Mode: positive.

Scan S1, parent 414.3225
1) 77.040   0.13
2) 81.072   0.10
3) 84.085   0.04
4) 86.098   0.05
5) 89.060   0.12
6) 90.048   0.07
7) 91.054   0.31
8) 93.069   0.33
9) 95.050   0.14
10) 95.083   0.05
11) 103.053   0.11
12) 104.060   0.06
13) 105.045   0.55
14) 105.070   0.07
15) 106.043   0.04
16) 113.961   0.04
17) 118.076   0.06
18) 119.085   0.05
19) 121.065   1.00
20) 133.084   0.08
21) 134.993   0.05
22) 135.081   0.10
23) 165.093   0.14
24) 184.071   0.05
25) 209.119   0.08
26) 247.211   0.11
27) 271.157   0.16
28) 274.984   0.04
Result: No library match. No confident formula. Low-mass fragments fit 105.070 C8H9+, 91.054 C7H7+, 89.060 C4H9O2+. Eluted at 233 s.

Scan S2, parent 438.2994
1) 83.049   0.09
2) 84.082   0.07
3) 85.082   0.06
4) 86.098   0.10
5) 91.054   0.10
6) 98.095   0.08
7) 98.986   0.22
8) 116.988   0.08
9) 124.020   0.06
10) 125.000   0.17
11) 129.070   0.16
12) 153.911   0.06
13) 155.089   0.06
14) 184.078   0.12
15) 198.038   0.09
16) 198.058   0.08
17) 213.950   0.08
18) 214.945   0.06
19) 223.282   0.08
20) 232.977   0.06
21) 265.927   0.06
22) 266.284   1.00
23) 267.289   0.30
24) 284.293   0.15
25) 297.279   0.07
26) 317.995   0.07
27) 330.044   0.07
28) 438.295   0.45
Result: Best ion formula, uncertain: C21H45NO6P+. Eluted at 214 s.
Peaks:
m/z 438.295 precursor
m/z 297.279 C19H37O2+
m/z 284.293 C18H38NO+
m/z 266.284 C18H36N+
m/z 129.070 C10H9+
m/z 125.000 C2H6O4P+
m/z 98.095 C6H12N+
m/z 91.054 C7H7+
m/z 83.049 C5H7O+

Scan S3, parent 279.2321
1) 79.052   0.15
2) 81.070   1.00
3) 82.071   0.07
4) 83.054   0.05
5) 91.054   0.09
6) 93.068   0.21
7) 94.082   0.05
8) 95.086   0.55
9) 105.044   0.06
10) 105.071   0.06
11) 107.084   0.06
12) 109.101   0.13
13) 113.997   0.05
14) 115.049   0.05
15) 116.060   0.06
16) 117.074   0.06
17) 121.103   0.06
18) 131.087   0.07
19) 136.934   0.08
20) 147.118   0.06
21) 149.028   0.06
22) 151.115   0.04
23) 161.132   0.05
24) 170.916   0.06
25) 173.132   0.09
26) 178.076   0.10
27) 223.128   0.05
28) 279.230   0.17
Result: A weak lead: FA 18:3, C18H30O2, [M+H]+. This scan alone may not settle the call. Eluted at 215 s.
Peaks:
m/z 279.230 precursor
m/z 161.132 C12H17+
m/z 109.101 C8H13+
m/z 107.084 C8H11+
m/z 95.086 C7H11+
m/z 93.068 C7H9+
m/z 91.054 C7H7+
m/z 81.070 C6H9+

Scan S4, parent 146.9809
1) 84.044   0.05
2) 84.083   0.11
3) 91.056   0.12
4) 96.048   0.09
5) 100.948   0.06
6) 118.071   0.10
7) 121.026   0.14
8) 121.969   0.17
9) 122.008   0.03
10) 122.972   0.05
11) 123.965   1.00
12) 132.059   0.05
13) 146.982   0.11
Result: Likely inorganic or metal-containing ion. This scan alone may not settle the call. Eluted at 213 s.

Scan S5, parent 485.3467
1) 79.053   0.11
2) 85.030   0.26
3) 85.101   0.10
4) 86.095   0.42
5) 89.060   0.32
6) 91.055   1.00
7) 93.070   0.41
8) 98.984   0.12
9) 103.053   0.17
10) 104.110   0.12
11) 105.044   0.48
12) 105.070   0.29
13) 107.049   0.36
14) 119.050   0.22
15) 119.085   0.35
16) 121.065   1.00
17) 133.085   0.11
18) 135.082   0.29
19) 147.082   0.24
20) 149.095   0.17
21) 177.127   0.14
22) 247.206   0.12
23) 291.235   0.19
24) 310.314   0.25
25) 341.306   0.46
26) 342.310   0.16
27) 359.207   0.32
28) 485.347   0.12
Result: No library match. No confident formula. Low-mass fragments fit 105.070 C8H9+, 93.070 C7H9+, 91.055 C7H7+, 89.060 C4H9O2+, 86.095 C5H12N+, 85.101 C6H13+, 85.030 C4H5O2+. Eluted at 231 s.

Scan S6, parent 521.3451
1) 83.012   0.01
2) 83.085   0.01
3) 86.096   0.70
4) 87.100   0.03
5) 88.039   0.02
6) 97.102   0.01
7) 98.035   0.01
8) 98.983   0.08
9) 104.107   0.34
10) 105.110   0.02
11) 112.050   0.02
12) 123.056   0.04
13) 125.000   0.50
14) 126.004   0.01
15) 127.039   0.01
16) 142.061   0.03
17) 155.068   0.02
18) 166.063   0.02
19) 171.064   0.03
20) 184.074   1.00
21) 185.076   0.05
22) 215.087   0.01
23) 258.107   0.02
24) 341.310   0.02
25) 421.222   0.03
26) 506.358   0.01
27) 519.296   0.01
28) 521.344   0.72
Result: A weak lead: LPC 18:2, C26H51NO7P, [M]+. The selected precursor is its M+1 isotope peak. Eluted at 233 s.

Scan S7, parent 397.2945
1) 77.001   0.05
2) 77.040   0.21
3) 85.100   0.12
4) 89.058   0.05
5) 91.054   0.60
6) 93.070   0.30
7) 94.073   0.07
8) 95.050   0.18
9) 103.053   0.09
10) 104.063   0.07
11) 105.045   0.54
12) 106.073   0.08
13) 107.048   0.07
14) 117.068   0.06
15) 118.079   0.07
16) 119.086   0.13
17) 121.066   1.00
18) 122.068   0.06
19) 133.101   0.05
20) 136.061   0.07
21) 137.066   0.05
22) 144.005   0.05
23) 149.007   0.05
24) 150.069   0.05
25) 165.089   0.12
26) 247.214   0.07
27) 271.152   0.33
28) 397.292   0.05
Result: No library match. No confident formula. Low-mass fragments fit 119.086 C9H11+, 95.050 C6H7O+, 93.070 C7H9+, 85.100 C6H13+. Eluted at 231 s.

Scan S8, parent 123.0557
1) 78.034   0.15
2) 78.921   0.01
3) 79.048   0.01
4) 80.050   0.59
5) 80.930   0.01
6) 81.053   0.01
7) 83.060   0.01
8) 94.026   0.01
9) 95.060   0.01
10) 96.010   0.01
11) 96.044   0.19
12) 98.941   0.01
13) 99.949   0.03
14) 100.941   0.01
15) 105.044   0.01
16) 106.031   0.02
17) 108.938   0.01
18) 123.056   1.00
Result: [M+H]+ of C6H6N2O, probably Nicotinamide, NC(=O)c1cccnc1. Class: Pyridines and derivatives. Eluted at 216 s.
Peaks:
m/z 123.056 precursor
m/z 96.044 C5H6NO+
m/z 80.050 C5H6N+
m/z 78.034 C5H4N+
Possible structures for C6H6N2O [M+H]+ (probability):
Nicotinamide, NC(=O)c1cccnc1 89%
none of these 11%

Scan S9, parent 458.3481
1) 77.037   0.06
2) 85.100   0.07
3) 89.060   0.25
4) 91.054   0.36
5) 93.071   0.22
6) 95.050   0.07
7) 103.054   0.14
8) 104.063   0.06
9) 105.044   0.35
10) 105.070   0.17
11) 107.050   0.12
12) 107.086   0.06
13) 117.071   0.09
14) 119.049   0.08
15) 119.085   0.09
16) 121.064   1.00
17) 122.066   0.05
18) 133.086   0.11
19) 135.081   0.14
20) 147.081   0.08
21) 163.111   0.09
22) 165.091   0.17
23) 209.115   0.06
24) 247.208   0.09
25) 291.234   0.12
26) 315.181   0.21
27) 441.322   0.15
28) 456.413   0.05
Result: [M+NH4]+ of C25H44O6; a weak lead is CCCCCCCCCc1ccc(OCCOCCOCCOCCOCCO)cc1 or something close to it. This scan alone may not settle the call. Eluted at 232 s.
Peaks:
m/z 441.322 C25H45O6+
m/z 315.181 C16H27O6+
m/z 209.115 C12H17O3+
m/z 165.091 C10H13O2+
m/z 163.111 C11H15O+
m/z 147.081 C10H11O+
m/z 135.081 C9H11O+
m/z 121.064 C8H9O+
m/z 119.085 C9H11+
m/z 119.049 C8H7O+
m/z 117.071 C9H9+
m/z 107.086 C8H11+
m/z 107.050 C7H7O+
m/z 105.070 C8H9+
m/z 103.054 C8H7+
m/z 95.050 C6H7O+
m/z 93.071 C7H9+
m/z 91.054 C7H7+
m/z 85.100 C6H13+
m/z 77.037 C6H5+
Possible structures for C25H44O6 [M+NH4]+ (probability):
CCCCCCC(C)(C)c1ccc(OCCOCCOCCOCCOCCO)cc1 26%
CCCCCCCCCc1ccc(OCCOCCOCCOCCOCCO)cc1 13%
none of these 61%

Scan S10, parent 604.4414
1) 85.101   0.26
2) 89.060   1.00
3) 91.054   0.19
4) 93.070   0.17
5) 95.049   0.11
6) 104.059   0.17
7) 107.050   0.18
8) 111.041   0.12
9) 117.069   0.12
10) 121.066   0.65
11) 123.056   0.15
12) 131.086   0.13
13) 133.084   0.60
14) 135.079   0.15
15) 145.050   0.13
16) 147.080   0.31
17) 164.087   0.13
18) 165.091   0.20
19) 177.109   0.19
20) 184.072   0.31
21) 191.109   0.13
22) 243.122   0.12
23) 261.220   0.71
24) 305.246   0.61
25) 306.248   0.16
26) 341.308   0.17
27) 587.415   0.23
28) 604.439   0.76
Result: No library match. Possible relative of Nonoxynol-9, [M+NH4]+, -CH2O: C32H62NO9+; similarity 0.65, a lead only. No confident formula. Mass differences fit NH3 to 587.415. Low-mass fragments fit 93.070 C7H9+, 91.054 C7H7+, 89.060 C4H9O2+, 85.101 C6H13+. Eluted at 234 s.

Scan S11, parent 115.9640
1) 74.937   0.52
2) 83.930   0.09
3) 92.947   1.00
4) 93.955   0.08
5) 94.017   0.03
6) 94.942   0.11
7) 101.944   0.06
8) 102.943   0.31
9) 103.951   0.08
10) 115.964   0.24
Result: Likely inorganic or metal-containing ion. Eluted at 235 s.

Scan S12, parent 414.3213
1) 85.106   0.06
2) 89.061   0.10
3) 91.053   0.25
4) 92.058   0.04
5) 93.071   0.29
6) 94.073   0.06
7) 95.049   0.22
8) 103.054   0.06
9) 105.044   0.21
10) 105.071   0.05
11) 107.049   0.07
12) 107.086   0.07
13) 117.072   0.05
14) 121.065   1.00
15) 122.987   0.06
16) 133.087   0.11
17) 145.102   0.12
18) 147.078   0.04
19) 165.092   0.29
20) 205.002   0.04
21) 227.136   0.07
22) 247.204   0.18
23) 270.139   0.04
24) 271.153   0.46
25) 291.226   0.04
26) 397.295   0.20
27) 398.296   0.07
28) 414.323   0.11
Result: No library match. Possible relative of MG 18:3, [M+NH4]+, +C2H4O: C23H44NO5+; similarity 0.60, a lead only. No confident formula. Mass differences fit NH3 to 397.295. Low-mass fragments fit 145.102 C11H13+, 107.086 C8H11+, 103.054 C8H7+, 93.071 C7H9+. Eluted at 232 s.

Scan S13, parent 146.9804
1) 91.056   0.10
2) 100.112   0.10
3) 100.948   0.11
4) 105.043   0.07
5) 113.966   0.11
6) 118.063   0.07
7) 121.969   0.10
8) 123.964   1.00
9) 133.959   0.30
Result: Likely inorganic or metal-containing ion. Eluted at 206 s.

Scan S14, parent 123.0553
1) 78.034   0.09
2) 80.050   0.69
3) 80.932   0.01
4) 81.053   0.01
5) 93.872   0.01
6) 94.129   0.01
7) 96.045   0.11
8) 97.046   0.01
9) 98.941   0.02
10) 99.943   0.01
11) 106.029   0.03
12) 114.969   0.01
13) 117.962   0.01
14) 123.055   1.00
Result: [M+H]+ of C6H6N2O, probably Nicotinamide, NC(=O)c1cccnc1. Class: Pyridines and derivatives. Eluted at 215 s.
Peaks:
m/z 123.055 precursor
m/z 106.029 C6H4NO+
m/z 96.045 C5H6NO+
m/z 80.050 C5H6N+
m/z 78.034 C5H4N+
Possible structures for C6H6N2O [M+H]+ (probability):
Nicotinamide, NC(=O)c1cccnc1 90%
none of these 10%

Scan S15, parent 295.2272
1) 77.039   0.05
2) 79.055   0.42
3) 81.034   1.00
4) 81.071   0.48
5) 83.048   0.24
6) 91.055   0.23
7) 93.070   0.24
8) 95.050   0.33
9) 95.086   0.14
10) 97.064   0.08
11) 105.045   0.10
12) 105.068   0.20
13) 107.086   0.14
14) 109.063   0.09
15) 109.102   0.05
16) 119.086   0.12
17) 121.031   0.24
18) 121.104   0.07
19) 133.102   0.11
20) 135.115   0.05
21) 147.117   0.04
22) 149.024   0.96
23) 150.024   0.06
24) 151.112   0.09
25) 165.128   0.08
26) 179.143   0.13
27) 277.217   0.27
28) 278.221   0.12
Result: Best ion formula, uncertain: C18H31O3+. Eluted at 220 s.
Peaks:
m/z 277.217 C18H29O2+
m/z 179.143 C12H19O+
m/z 165.128 C11H17O+
m/z 151.112 C10H15O+
m/z 147.117 C11H15+
m/z 133.102 C10H13+
m/z 119.086 C9H11+
m/z 109.102 C8H13+
m/z 109.063 C7H9O+
m/z 107.086 C8H11+
m/z 97.064 C6H9O+
m/z 95.086 C7H11+
m/z 95.050 C6H7O+
m/z 93.070 C7H9+
m/z 91.055 C7H7+
m/z 83.048 C5H7O+
m/z 81.071 C6H9+
m/z 81.034 C5H5O+
m/z 79.055 C6H7+
m/z 77.039 C6H5+

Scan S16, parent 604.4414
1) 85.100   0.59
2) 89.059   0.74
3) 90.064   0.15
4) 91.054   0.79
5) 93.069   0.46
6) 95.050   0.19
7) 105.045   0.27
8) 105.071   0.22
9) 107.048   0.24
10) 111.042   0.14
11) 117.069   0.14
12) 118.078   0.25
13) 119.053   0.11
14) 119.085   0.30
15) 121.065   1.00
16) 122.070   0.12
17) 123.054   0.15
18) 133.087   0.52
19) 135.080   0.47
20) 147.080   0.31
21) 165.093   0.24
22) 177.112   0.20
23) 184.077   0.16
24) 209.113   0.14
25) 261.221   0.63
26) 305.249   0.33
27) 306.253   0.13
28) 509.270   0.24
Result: Best ion formula, uncertain: C32H62NO9+. Eluted at 232 s.
Peaks:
m/z 305.249 C20H33O2+
m/z 261.221 C18H29O+
m/z 184.077 C12H10NO+
m/z 147.080 C10H11O+
m/z 135.080 C9H11O+
m/z 121.065 C8H9O+
m/z 119.085 C9H11+
m/z 117.069 C9H9+
m/z 107.048 C7H7O+
m/z 95.050 C6H7O+
m/z 93.069 C7H9+
m/z 91.054 C7H7+
m/z 85.100 C6H13+
Possible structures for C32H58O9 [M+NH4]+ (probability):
CCCCCCCCCCOCCOCCOCCOCCOCCOCCOCCOCCOc1ccccc1 21%
none of these 79%

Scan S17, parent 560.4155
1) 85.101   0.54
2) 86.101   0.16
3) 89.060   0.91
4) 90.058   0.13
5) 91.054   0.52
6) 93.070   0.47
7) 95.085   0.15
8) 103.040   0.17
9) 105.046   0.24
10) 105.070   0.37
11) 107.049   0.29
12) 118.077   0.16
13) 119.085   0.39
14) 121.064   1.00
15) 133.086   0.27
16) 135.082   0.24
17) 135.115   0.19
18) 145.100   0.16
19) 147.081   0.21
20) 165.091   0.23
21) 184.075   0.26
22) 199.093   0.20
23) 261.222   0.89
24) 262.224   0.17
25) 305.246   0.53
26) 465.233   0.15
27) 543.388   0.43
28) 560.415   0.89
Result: Composition C30H58NO8+; not identified further. This scan alone may not settle the call. Eluted at 234 s.
Peaks:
m/z 560.415 precursor
m/z 543.388 C30H55O8+
m/z 305.246 C20H33O2+
m/z 261.222 C18H29O+
m/z 184.075 C12H10NO+
m/z 165.091 C10H13O2+
m/z 147.081 C10H11O+
m/z 145.100 C11H13+
m/z 135.115 C10H15+
m/z 121.064 C8H9O+
m/z 119.085 C9H11+
m/z 107.049 C7H7O+
m/z 105.070 C8H9+
m/z 103.040 C4H7O3+
m/z 95.085 C7H11+
m/z 93.070 C7H9+
m/z 91.054 C7H7+
m/z 85.101 C6H13+

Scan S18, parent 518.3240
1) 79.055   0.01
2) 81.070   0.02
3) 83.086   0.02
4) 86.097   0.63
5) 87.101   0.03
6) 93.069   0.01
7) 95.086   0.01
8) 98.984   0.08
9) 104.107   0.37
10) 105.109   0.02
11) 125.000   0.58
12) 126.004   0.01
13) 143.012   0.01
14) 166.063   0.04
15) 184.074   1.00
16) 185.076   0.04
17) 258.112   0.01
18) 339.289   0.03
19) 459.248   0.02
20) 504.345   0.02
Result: C26H49NO7P+; most likely C26H48NO7P as [M+H]+. No structure assigned. Eluted at 212 s.
Peaks:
m/z 125.000 C2H6O4P+
m/z 104.107 C5H14NO+
m/z 98.984 H4O4P+
m/z 86.097 C5H12N+

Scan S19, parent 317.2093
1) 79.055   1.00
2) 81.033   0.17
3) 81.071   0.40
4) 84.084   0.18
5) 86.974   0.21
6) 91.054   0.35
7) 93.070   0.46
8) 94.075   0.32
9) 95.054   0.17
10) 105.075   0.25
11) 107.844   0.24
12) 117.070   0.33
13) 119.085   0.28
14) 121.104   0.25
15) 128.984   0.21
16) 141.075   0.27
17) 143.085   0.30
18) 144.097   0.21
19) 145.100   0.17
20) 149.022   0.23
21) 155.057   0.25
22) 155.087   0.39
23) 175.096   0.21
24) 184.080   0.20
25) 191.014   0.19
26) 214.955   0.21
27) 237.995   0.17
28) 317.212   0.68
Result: Composition C20H29O3+; not identified further. This scan alone may not settle the call. Some main peaks are unassigned, so the spectrum may be mixed. Eluted at 220 s.

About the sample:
Source: Mus musculus
Acquired on: maXis
Study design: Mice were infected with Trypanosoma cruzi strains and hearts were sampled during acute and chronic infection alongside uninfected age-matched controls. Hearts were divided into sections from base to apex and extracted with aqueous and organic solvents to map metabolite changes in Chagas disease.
Material: heart tissue
Health: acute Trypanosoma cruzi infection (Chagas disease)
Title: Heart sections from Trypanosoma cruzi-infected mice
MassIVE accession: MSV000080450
